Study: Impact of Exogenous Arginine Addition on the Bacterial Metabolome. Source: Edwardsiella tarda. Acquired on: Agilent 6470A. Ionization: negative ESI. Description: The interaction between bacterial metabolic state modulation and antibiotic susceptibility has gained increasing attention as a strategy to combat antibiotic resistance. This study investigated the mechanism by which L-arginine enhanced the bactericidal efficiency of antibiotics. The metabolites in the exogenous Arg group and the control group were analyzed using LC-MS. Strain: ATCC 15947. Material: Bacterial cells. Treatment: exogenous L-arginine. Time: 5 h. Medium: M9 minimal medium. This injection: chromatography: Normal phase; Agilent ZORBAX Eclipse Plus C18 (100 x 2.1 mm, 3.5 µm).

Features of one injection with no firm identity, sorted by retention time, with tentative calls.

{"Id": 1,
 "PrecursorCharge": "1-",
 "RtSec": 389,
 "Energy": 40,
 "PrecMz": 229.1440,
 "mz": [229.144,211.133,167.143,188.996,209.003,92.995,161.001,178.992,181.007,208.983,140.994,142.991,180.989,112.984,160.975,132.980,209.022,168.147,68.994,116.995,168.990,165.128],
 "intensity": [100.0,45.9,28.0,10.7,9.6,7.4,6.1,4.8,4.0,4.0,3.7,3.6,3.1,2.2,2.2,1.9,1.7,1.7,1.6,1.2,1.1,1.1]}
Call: Tentatively the lipid FA 12:1;O2 (C12H22O4, [M-H]-). Confidence 0.52.
Assigned peaks: 229.144 C12H21O4- precursor; 211.133 C12H19O3-; 167.143 C11H19O-

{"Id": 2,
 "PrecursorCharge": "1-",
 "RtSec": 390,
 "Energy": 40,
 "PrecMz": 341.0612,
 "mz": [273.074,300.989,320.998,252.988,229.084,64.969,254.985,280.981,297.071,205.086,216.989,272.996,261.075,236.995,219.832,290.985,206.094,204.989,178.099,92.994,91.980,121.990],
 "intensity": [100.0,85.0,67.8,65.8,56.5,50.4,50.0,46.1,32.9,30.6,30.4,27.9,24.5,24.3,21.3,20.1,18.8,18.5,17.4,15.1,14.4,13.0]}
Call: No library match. Formula: undetermined. Precursor loses CO2 to 297.071. The spectrum may be mixed.

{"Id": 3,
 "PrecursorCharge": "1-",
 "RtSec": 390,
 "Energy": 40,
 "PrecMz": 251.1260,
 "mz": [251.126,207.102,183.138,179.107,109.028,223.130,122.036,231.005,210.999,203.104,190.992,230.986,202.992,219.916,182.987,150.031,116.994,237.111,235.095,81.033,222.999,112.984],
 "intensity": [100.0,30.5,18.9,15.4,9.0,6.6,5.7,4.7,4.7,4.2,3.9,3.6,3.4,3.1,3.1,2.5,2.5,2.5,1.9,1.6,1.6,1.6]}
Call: Likely formula C12H22O4 ([M+Na-2H]-, ion C12H20NaO4-). Class: Fatty Acyls. This ion alone may not settle the call. Confidence 0.93. The spectrum may be mixed.
Assigned peaks: 251.126 C12H20NaO4- precursor; 237.111 C11H18NaO4-; 235.095 C11H16NaO4-; 223.130 C11H20NaO3-; 203.104 C11H16NaO2-; 183.138 C11H19O2-; 179.107 C11H15O2-; 112.984 C2H2NaO4-; 109.028 C6H5O2-; 81.033 C5H5O-

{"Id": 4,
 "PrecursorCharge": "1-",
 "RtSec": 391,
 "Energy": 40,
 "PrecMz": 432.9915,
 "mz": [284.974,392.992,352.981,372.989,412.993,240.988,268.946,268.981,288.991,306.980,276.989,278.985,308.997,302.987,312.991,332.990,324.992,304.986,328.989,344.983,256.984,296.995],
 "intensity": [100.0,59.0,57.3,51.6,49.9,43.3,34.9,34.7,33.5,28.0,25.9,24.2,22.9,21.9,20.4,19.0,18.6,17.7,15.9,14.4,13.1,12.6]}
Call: Likely metal adduct ion. Confidence 0.60. The spectrum may be mixed.

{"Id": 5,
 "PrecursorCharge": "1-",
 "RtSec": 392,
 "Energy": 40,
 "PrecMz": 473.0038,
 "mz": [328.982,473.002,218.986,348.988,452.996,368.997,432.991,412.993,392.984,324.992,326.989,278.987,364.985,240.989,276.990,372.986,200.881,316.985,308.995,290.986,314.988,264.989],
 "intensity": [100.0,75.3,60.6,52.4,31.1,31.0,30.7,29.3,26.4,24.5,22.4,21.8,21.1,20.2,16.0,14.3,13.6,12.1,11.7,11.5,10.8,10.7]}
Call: Likely metal adduct ion. A better scan would help confirm this. Confidence 0.72.

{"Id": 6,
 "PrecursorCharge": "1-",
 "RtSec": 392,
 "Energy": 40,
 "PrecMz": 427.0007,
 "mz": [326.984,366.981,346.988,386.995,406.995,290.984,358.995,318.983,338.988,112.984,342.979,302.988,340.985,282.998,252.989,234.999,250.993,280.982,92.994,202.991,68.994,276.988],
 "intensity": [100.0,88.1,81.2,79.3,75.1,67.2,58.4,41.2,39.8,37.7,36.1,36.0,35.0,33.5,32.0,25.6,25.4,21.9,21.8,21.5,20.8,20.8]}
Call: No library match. Formula: undetermined. Precursor loses HF to 406.995, C2H4O2 to 366.981. The spectrum may be mixed.

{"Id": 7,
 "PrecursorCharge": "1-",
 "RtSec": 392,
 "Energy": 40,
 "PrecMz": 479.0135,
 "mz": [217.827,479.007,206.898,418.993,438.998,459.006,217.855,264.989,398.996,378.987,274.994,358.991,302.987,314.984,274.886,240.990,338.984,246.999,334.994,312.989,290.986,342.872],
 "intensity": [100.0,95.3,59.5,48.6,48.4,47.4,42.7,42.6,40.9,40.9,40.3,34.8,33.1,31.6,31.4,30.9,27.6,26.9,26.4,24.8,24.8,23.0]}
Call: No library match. Formula: undetermined. Precursor loses HF to 459.006, C2H4O2 to 418.993. The spectrum may be mixed.

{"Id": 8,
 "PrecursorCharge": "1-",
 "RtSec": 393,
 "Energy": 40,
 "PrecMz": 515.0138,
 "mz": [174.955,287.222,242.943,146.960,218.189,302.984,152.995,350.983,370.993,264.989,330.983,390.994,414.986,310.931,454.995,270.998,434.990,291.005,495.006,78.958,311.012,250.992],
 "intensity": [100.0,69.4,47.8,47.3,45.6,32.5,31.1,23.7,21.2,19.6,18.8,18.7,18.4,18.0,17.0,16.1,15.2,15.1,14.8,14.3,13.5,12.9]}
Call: Likely inorganic or metal-containing ion. A better scan would help confirm this. Confidence 0.78. The spectrum may be mixed.

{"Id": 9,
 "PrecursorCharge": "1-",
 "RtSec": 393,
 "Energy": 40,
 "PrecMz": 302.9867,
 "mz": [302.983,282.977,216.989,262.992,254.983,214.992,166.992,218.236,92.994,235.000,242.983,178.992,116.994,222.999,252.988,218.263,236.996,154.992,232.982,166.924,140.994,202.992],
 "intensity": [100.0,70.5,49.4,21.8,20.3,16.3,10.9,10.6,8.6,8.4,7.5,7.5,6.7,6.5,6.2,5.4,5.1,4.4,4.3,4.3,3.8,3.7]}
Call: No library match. Formula: undetermined. Precursor loses HF to 282.977, CH4S to 254.983.

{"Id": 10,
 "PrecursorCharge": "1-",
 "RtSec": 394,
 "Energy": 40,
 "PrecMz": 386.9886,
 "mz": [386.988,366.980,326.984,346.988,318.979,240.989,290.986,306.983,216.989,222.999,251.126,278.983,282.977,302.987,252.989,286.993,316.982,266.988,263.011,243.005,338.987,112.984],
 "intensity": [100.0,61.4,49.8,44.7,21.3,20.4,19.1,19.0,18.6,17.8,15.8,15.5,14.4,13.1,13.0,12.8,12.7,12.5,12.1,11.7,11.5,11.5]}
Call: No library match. Formula: undetermined. Precursor loses HF to 366.980. The spectrum may be mixed.

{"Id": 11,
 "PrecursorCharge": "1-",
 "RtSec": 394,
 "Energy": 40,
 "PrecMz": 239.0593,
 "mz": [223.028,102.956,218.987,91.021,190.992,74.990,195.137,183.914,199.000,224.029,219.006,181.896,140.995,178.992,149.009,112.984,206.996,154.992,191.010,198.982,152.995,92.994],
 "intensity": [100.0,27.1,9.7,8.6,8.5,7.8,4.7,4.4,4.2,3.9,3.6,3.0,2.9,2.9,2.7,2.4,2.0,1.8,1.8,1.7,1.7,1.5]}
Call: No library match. Formula candidates: C9H11N4O2S-, score 0.10; C8H15O6S-, score 0.10. The spectrum may be mixed.

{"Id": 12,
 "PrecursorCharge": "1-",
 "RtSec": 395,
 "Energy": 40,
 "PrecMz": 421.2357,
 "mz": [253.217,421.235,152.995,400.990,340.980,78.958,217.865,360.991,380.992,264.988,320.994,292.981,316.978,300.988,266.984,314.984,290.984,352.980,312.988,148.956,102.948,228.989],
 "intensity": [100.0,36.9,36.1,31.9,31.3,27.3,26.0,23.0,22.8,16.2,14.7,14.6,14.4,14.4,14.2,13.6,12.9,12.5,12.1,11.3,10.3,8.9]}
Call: Likely formula C20H39O7P ([M-H]-, ion C20H38O7P-). Some main peaks are unassigned, so the spectrum may be mixed. The spectrum may be mixed.

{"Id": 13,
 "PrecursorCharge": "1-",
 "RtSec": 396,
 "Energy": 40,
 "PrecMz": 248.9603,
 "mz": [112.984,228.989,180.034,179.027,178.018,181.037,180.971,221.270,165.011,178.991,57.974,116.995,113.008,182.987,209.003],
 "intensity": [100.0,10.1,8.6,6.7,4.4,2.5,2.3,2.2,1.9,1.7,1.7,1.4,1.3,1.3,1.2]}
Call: Probably not a sample metabolite as such: salt cluster ion, C4O4F6Na-. Confidence 0.97.

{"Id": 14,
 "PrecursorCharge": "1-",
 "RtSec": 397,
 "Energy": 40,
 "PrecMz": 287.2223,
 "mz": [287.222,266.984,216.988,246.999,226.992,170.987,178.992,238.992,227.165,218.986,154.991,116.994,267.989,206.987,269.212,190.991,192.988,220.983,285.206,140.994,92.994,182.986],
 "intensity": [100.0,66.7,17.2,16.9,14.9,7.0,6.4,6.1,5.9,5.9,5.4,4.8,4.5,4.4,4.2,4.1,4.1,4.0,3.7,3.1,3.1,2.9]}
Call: Best ion formula, uncertain: C16H31O4-. The spectrum may be mixed.

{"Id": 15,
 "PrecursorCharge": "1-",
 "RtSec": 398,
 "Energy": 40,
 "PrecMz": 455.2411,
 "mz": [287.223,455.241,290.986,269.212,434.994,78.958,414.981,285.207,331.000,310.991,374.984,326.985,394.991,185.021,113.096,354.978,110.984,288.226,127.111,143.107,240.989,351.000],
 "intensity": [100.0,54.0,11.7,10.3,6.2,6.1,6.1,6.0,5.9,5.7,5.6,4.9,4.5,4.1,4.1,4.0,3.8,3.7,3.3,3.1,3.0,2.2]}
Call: Likely formula C18H37O7P ([M+CH3COO]-, ion C20H40O9P-). Class: Glycerophospholipids. This ion alone may not settle the call. Confidence 0.83.
Assigned peaks: 455.241 C20H40O9P- precursor; 287.223 C16H31O4-; 285.207 C16H29O4-; 269.212 C16H29O3-; 185.021 C4H10O6P-; 113.096 C7H13O-; 78.958 O3P-

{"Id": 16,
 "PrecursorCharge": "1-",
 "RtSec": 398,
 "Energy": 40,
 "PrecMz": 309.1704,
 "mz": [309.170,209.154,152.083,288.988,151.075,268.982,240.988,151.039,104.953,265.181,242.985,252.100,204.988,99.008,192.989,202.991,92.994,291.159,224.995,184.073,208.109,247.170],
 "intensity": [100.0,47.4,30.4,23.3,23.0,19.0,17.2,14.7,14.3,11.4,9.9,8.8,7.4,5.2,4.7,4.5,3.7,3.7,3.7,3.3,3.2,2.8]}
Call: Likely formula C17H26O5 ([M-H]-, ion C17H25O5-). Confidence 0.87. The spectrum may be mixed.
Assigned peaks: 309.170 C17H25O5- precursor; 291.159 C17H23O4-; 265.181 C16H25O3-; 247.170 C16H23O2-; 209.154 C13H21O2-; 151.075 C9H11O2-; 151.039 C8H7O3-; 99.008 C4H3O3-

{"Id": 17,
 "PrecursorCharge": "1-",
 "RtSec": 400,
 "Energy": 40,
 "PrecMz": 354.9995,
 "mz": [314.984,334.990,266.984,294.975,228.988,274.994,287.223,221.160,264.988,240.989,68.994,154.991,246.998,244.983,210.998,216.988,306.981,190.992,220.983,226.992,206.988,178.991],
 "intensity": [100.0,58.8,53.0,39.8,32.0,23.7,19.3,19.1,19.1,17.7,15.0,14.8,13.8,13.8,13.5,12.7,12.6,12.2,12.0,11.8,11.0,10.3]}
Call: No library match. Formula: undetermined. Precursor loses HF to 334.990, C2H4O2 to 294.975. The spectrum may be mixed.

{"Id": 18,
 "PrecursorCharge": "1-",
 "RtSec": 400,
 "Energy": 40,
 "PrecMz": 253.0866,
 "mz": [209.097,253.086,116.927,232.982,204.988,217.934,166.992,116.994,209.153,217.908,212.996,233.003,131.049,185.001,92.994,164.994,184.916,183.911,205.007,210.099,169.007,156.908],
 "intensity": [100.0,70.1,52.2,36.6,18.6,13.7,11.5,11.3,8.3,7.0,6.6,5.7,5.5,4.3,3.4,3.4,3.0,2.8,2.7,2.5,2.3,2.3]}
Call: Likely formula C16H14O3 ([M-H]-, ion C16H13O3-). The spectrum may be mixed.

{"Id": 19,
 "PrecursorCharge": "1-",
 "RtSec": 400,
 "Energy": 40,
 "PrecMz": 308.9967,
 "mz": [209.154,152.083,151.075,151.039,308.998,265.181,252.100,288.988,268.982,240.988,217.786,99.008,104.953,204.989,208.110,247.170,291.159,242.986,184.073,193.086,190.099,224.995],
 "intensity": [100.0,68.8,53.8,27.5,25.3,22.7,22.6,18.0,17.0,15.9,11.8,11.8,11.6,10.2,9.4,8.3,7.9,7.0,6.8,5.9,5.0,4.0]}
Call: Best ion formula, uncertain: C12H3F6O3-. A better scan would help confirm this. The spectrum may be mixed.

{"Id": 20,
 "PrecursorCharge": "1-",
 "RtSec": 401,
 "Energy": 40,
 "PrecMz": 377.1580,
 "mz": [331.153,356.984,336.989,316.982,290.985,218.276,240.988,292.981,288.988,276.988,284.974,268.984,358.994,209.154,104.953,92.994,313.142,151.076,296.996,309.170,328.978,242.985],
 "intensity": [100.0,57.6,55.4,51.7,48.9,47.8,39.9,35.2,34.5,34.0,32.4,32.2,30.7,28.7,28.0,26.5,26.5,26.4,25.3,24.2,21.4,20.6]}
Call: Composition C18H24F3O5-; not identified further. This ion alone may not settle the call. Some main peaks are unassigned, so the spectrum may be mixed. The spectrum may be mixed.

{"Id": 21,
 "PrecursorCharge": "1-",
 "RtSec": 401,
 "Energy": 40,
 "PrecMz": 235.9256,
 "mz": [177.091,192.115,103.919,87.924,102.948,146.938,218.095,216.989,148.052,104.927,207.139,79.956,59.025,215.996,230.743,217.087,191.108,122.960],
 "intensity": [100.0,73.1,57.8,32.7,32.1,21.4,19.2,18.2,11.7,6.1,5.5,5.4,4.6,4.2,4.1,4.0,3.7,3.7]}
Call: Probably not a sample metabolite as such: iron adduct ion, FeC4H4O8-. Confidence 0.58.

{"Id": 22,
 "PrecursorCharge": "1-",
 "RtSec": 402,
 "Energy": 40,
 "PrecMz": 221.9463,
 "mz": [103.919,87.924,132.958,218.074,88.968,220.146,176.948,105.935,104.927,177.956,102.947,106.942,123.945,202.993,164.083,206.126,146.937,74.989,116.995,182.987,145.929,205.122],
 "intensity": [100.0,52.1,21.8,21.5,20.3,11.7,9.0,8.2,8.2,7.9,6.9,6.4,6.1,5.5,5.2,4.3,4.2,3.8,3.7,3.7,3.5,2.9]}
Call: Likely inorganic or metal-containing ion. Confidence 0.80.
